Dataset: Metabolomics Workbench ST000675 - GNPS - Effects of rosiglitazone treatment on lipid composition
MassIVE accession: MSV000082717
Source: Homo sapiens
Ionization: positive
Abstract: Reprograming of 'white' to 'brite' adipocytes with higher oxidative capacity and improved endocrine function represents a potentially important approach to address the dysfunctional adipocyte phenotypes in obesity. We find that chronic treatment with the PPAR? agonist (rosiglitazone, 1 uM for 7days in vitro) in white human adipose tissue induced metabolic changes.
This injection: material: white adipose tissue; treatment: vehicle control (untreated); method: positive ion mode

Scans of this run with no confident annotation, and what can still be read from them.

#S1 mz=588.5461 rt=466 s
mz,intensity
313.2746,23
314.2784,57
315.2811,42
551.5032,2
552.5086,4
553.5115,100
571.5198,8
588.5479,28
Best ion formula, uncertain: C35H72NO5+. What was isolated is the M+2 isotope of that ion.

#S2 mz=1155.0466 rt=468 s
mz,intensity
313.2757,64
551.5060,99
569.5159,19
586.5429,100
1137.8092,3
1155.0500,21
Composition C70H140NO10+; not identified further. This ion alone may not settle the call. Some main peaks are unassigned, so the spectrum may be mixed.

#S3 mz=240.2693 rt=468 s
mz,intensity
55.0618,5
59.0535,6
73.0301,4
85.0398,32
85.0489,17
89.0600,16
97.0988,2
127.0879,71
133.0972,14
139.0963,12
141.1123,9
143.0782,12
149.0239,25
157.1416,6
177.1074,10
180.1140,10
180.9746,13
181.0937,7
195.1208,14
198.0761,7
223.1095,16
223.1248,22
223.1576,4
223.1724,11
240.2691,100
No confident match or formula.

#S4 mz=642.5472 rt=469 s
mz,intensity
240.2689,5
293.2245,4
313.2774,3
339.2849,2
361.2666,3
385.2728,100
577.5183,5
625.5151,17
Likely formula C41H68O4 ([M+NH4]+, ion C41H72NO4+). Class: Glycerolipids.
Fragment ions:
- 577.5183 C37H69O4+
- 385.2728 C25H37O3+
- 240.2689 C16H34N+

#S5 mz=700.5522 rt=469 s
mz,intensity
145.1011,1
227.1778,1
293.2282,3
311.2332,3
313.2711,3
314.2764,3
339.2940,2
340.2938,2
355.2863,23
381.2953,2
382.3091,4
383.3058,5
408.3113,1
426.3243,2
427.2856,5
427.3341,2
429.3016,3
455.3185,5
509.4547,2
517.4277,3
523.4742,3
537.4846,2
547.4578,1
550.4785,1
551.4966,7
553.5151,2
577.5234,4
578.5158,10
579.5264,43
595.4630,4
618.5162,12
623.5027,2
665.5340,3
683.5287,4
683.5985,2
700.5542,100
Best ion formula, uncertain: C43H74NO6+. This scan alone may not settle the call.
Fragment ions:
- 700.5542 C43H74NO6+ precursor
- 683.5287 C43H71O6+
- 623.5027 C41H67O4+
- 595.4630 C38H61NO4+•
- 578.5158 C36H68NO4+
- 523.4742 C33H63O4+
- 517.4277 C33H57O4+
- 509.4547 C32H61O4+
- 455.3185 C29H43O4+
- 429.3016 C27H41O4+
- 427.2856 C27H39O4+
- 426.3243 C24H44NO5+
- 355.2863 C21H39O4+
- 293.2282 C22H29+

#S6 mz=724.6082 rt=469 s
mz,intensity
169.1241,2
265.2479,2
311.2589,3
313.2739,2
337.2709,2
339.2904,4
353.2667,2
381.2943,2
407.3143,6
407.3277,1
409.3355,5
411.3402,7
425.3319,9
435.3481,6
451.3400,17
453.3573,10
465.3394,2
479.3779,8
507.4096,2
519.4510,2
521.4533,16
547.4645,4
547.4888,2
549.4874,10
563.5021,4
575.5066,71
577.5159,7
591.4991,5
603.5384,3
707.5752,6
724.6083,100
Best ion formula, uncertain: C43H82NO7+.
Fragment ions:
- 724.6083 C43H82NO7+ precursor
- 591.4991 C37H67O5+
- 575.5066 C37H67O4+
- 563.5021 C36H67O4+
- 549.4874 C35H65O4+
- 453.3573 C27H49O5+
- 435.3481 C27H47O4+
- 407.3143 C25H43O4+
- 339.2904 C21H39O3+
- 311.2589 C19H35O3+

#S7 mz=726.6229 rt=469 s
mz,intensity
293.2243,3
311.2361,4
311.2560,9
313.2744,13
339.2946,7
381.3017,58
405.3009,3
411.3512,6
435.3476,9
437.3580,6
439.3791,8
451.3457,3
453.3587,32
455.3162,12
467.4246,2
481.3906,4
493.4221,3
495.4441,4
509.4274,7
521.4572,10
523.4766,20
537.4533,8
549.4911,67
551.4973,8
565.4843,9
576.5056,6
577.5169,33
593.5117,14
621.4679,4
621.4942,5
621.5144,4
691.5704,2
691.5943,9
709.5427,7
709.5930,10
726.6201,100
Best ion formula, uncertain: C43H84NO7+.
Fragment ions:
- 726.6201 C43H84NO7+ precursor
- 565.4843 C35H65O5+
- 549.4911 C35H65O4+
- 537.4533 C33H61O5+
- 523.4766 C33H63O4+
- 521.4572 C33H61O4+
- 495.4441 C31H59O4+
- 481.3906 C29H53O5+
- 453.3587 C27H49O5+
- 439.3791 C27H51O4+
- 381.3017 C23H41O4+
- 339.2946 C24H37N+•
- 313.2744 C19H37O3+
- 311.2361 C22H31O+

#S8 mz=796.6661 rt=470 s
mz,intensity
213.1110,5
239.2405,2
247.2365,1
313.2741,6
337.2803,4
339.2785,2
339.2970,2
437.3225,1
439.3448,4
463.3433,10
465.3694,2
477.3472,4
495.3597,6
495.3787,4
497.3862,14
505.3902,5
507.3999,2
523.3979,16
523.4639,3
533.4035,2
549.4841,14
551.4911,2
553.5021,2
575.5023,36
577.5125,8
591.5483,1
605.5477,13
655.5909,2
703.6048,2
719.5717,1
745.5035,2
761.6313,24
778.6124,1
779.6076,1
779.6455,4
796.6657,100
Best ion formula, uncertain: C47H90NO8+.
Fragment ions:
- 796.6657 C47H90NO8+ precursor
- 779.6455 C47H87O8+
- 761.6313 C47H85O7+
- 655.5909 C40H79O6+
- 575.5023 C37H67O4+
- 533.4035 C29H57O8+
- 523.3979 C31H55O6+
- 497.3862 C29H53O6+
- 495.3597 C28H49NO6+•
- 439.3448 C26H47O5+
- 437.3225 C33H41+
- 313.2741 C19H37O3+

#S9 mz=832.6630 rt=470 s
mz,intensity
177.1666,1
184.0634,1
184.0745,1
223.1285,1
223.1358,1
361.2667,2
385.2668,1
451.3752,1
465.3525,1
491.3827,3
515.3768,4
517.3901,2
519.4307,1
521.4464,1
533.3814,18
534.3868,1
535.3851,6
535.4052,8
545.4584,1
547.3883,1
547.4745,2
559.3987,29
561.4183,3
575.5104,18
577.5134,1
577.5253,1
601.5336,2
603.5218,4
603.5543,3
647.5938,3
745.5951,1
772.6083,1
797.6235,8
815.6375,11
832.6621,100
Probably HexCer 42:2;O2, C48H91NO8, as [M+Na]+. This ion alone may not settle the call.
Fragment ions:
- 832.6621 C48H91NNaO8+ precursor
- 815.6375 C48H88NaO8+
- 772.6083 C45H83NNaO7+
- 647.5938 C40H80NaO4+
- 603.5543 C36H75O6+
- 603.5218 C35H71O7+
- 559.3987 C32H56NaO6+
- 533.3814 C30H54NaO6+
- 517.3901 C30H54NaO5+

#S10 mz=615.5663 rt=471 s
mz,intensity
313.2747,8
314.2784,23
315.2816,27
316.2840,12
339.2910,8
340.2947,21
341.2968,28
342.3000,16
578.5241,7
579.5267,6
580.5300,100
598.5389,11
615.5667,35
Neutral losses: H2O + NH3 to 580.5300. Tentative formulas, best first: C36H75N2O5+ 0.84. If right, neutral C36H71NO5, [M+NH4]+. Under C36H75N2O5+: peaks explained: 598.5389 C36H72NO5+, 580.5300 C36H70NO4+, 342.3000 C20H40NO3+, 315.2816 C21H35N2+, 313.2747 C19H37O3+.

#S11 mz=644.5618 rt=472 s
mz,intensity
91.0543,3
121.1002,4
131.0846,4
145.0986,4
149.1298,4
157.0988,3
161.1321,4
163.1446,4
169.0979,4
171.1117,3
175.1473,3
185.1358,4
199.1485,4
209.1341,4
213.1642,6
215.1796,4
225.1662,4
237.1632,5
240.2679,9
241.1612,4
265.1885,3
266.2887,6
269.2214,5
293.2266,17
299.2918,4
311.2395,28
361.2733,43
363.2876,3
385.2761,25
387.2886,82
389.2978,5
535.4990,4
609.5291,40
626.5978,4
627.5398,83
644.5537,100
Neutral losses: NH3 to 627.5398, H2O + NH3 to 609.5291. Tentative formulas, best first: C41H74NO4+ 0.78. If right, neutral C41H70O4, [M+NH4]+. Under C41H74NO4+: peaks explained: 627.5398 C41H71O4+, 609.5291 C41H69O3+, 387.2886 C25H39O3+, 361.2733 C23H37O3+, 311.2395 C22H31O+, 293.2266 C22H29+, 240.2679 C16H34N+, 237.1632 C18H21+, 215.1796 C16H23+, 213.1642 C16H21+, 209.1341 C16H17+, 199.1485 C15H19+, 161.1321 C12H17+.

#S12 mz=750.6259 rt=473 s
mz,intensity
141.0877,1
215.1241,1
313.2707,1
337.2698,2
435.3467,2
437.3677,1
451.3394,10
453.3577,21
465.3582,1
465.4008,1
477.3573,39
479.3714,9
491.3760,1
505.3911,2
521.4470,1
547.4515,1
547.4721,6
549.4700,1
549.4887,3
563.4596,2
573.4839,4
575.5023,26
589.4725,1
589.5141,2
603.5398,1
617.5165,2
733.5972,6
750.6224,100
Best ion formula, uncertain: C45H84NO7+.
Fragment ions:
- 750.6224 C45H84NO7+ precursor
- 733.5972 C45H81O7+
- 617.5165 C39H69O5+
- 575.5023 C37H67O4+
- 549.4887 C35H65O4+
- 547.4721 C35H63O4+
- 505.3911 C31H53O5+
- 479.3714 C29H51O5+
- 477.3573 C29H49O5+
- 453.3577 C27H49O5+
- 435.3467 C27H47O4+

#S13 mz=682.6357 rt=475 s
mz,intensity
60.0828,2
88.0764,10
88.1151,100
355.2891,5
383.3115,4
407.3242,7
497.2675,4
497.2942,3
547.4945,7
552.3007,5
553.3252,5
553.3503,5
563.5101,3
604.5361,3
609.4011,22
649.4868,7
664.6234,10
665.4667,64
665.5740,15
Composition C42H84NO5+; not identified further.

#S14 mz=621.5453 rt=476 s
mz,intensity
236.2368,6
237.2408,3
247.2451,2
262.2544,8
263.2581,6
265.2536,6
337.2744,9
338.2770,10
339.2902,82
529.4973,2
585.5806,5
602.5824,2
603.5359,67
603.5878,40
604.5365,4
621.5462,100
Best ion formula, uncertain: C39H73O5+.
Fragment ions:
- 621.5462 C39H73O5+ precursor
- 603.5359 C39H71O4+
- 339.2902 C21H39O3+
- 337.2744 C21H37O3+
- 265.2536 C18H33O+

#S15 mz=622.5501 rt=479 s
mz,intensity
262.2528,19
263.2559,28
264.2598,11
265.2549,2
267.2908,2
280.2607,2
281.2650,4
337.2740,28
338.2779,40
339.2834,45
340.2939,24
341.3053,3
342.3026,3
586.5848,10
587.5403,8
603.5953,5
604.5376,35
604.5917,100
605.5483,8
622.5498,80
Best ion formula, uncertain: C39H73O5+. What was isolated is the M+1 isotope of that ion.
